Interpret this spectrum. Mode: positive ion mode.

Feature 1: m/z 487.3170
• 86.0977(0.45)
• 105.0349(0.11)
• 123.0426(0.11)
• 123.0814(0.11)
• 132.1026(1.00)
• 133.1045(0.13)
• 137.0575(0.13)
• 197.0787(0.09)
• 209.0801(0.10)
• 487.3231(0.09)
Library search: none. Formula: undetermined. Small ions: 132.1026 C6H14NO2+, 123.0814 C8H11O+. RT 4.6 min.

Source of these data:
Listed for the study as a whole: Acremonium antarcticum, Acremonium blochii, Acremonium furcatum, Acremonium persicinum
Acquired on: impact HD
Preparation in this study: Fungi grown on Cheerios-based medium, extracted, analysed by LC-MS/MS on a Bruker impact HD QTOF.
Medium: Cheerios-based medium
Method: LC-MS/MS, Bruker impact HD
Data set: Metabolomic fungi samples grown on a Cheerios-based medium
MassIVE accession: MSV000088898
